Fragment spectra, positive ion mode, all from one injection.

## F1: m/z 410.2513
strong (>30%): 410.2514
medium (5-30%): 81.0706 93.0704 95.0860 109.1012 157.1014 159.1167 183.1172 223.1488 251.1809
Small ions: 159.1167 C12H15+, 157.1014 C12H13+, 109.1012 C8H13+, 95.0860 C7H11+, 93.0704 C7H9+. It comes off at 4.2 min.

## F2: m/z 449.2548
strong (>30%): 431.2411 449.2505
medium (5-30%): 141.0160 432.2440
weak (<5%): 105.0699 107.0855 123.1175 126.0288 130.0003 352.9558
Small ions: 107.0855 C8H11+, 105.0699 C8H9+. It comes off at 5.2 min.

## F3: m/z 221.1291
strong (>30%): 101.0603 [C5H9O2+] 123.0920 [C7H11N2+ (C5H6O2 lost)] 163.1231 [C10H15N2+ (C2H2O2 lost)] 165.1024 [C9H13N2O+ (C3H4O lost)]
medium (5-30%): 55.0551 [C4H7+] 70.0658 [C4H8N+] 83.0499 [C5H7O+] 84.0814 [C5H10N+] 123.0557 [C6H7N2O+ (C6H10O lost)] 201.0183
Likely formula C12H16N2O2 ([M+H]+, ion C12H17N2O2+). It comes off at 0.5 min.

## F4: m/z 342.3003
strong (>30%): 282.2787 [C18H36NO+ (C2H4O2 lost)]
medium (5-30%): 86.0607 [C4H8NO+] 282.2483 283.2813 324.2883
weak (<5%): 300.2871
Likely formula C20H39NO3 ([M+H]+, ion C20H40NO3+). A better scan would help confirm this. It comes off at 7.5 min.

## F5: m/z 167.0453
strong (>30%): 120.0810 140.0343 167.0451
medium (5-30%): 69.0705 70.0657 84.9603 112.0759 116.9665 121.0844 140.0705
Likely formula C7H6N2O3 ([M+H]+, ion C7H7N2O3+). It comes off at 0.7 min.

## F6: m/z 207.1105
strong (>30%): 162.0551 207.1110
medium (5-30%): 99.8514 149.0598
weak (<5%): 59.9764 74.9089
Ion formula probably C9H16N2NaO2+. This ion alone may not settle the call. Some main peaks are unassigned, so the spectrum may be mixed. It comes off at 1.7 min.

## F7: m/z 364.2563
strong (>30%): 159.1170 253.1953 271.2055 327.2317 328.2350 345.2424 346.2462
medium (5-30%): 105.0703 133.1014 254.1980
Likely formula C22H34O4 ([M+H]+, ion C22H35O4+). Likely class: Steroids and steroid derivatives. What was isolated is the M+1 isotope of that ion. It comes off at 4.7 min.

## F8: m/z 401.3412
strong (>30%): 383.3309 [C27H43O+ (H2O lost)]
medium (5-30%): 95.0861 [C7H11+] 109.1016 [C8H13+] 133.1013 [C10H13+] 149.0963 [C10H13O+] 157.1013 [C12H13+] 163.1114 [C11H15O+] 365.3201 [C27H41+ (2 H2O lost)] 384.3343 401.3409 [C27H45O2+ (precursor)]
Tentatively 7-Oxocholesterol, CC(C)CCCC(C)C1CCC2C3C(=O)C=C4CC(O)CCC4(C)C3CCC12C or a related isomer (C27H44O2, [M+H]+). Likely class: Steroids and steroid derivatives. It comes off at 6.9 min.
Structure candidates for C27H44O2 [M+H]+, most likely first: 7-Oxocholesterol, CC(C)CCCC(C)C1CCC2C3C(=O)C=C4CC(O)CCC4(C)C3CCC12C 14%; alfacalcidol, C=C1C(=CC=C2CCCC3(C)C2CCC3C(C)CCCC(C)C)CC(O)CC1O 12%; cholesta-5,7-dien-3beta,25-diol, CC(CCCC(C)(C)O)C1CCC2C3=CC=C4CC(O)CCC4(C)C3CCC21C 6%; C=C1CCC(O)CC1=CC=C1CC(O)CC2(C)C1CCC2C(C)CCCC(C)C 4%; cholesta-5,7-dien-3beta,4beta-diol, CC(C)CCCC(C)C1CCC2C3=CC=C4C(O)C(O)CCC4(C)C3CCC21C 4%; none of these 60%

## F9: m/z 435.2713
strong (>30%): 435.2728 [C23H40NaO6+ (precursor)]
medium (5-30%): 69.0707 [C5H9+] 93.0705 [C7H9+] 95.0859 [C7H11+] 109.1015 [C8H13+] 119.0849 [C9H11+] 121.1013 [C9H13+] 145.1019 [C11H13+] 311.1384 399.3217
Ion formula probably C23H40NaO6+. This ion alone may not settle the call. It comes off at 4.7 min.

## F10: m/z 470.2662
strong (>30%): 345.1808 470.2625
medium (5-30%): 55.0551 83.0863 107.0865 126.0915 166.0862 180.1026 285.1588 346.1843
Small ions: 126.0915 C7H12NO+. It comes off at 3.9 min.

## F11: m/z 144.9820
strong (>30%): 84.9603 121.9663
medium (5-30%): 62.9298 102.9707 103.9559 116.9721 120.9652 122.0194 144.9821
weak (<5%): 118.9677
Likely inorganic or metal-containing ion. It comes off at 12.0 min.

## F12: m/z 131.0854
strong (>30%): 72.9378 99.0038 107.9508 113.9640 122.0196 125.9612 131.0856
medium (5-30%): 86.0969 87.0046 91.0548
Small ions: 91.0548 C7H7+. Commonly read as 91.0548 (benzyl or tropylium), though other structures fit. It comes off at 3.7 min.

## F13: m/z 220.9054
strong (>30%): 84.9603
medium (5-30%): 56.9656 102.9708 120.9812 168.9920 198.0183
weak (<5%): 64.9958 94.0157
Likely inorganic or metal-containing ion. It comes off at 12.0 min.

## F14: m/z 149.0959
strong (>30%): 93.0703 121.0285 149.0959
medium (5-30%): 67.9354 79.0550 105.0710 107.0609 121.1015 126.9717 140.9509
Ion formula C10H13O+; adduct and structure open. It comes off at 7.6 min.

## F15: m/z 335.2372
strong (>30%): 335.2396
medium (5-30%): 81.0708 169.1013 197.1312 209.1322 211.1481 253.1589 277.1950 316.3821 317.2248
Small ions: 169.1013 C13H13+. It comes off at 5.5 min.

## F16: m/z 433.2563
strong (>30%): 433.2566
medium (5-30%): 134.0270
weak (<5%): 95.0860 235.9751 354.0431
Ion formula probably C23H38NaO6+. A better scan would help confirm this. It comes off at 6.9 min.

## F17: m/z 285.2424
strong (>30%): 57.0706 [C4H9+] 71.0861 [C5H11+] 81.0703 [C6H9+] 285.2433 [C17H33O3+ (precursor)]
medium (5-30%): 57.0343 [C3H5O+] 69.0706 [C5H9+] 85.1017 [C6H13+] 95.0860 [C7H11+] 157.1014 171.0805
Tentatively the lipid MG 14:0 (C17H34O4, [M+H-H2O]+). It comes off at 5.6 min.

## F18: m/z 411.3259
strong (>30%): 69.0705 [C5H9+] 81.0704 [C6H9+] 109.1015 [C8H13+] 135.0808 [C9H11O+] 175.1113 [C12H15O+] 357.2789 [C24H37O2+ (C4H6 lost)] 358.2820 411.3280 [C28H43O2+ (precursor)]
medium (5-30%): 95.0860 [C7H11+] 121.1014 [C9H13+]
Ion formula probably C28H43O2+. It comes off at 5.7 min.

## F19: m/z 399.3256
strong (>30%): 95.0859 [C7H11+] 277.1799 381.3170
medium (5-30%): 69.0707 [C5H9+] 109.1016 [C8H13+] 133.1011 [C10H13+] 145.1014 [C11H13+] 159.1169 [C12H15+] 280.2628 399.3257 [C27H43O2+ (precursor)]
Ion formula C27H43O2+; adduct and structure open. Likely class: Steroids and steroid derivatives. It comes off at 4.9 min.
Structure candidates for C27H42O2 [M+H]+, most likely first: CC(C)=CCCC(C)C1CCC2C3=CC=C4CC(O)CC(O)C4(C)C3CCC21C 17%; CC(C)=CCCC(C)C1CC(=O)C2=C3CCC4CC(O)CCC4(C)C3CCC21C 8%; CC(C)=CC=CC(C)C1CCC2C3C(O)C=C4CC(O)CCC4(C)C3CCC12C 4%; 9,10-seco-5,7,10(19),22-cholestatetraene-1,3-diol, C=C1C(=CC=C2CCCC3(C)C2CCC3C(C)C=CCC(C)C)CC(O)CC1O 4%; none of these 67%

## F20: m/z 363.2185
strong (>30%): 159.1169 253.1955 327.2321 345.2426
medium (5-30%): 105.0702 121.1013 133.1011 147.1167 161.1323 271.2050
Small ions: 161.1323 C12H17+, 159.1169 C12H15+, 147.1167 C11H15+, 133.1011 C10H13+, 121.1013 C9H13+, 105.0702 C8H9+. It comes off at 4.6 min.

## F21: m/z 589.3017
strong (>30%): 297.1233 [C17H17N2O3+] 464.2177 [C26H30N3O5+]
medium (5-30%): 123.1437 140.0681 296.1224 298.1270 315.2073 [C19H27N2O2+] 366.9225 465.2225 589.3035 [C33H41N4O6+ (precursor)]
Likely formula C33H40N4O6 ([M+H]+, ion C33H41N4O6+). Likely class: Tetrapyrroles and derivatives. A better scan would help confirm this. It comes off at 4.4 min.
Structure candidates for C33H40N4O6 [M+H]+, most likely first: CCC1=C(C)C(C=c2[nH]c(=Cc3[nH]c(CC4NC(=O)C(C)=C4CC)c(C)c3CCC(=O)O)c(CCC(=O)O)c2C)=NC1=O 30%; none of these 70%

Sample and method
Species: Rattus norvegicus
Instrument: Q Exactive
Study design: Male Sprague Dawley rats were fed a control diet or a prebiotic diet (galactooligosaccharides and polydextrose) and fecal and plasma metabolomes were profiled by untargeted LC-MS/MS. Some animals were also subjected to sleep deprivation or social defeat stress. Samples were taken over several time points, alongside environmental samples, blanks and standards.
This injection: treatment: control diet; time: time point 3; material: feces; sleep: sleep deprivation; method: C18 reverse phase, positive mode, Q Exactive; extract: methanol-water methanol-water (1:1); latitude and longitude as deposited: 42.06 N, 87.67 W; strain: Sprague Dawley
Dataset: ONR Primary - Stool and Plasma
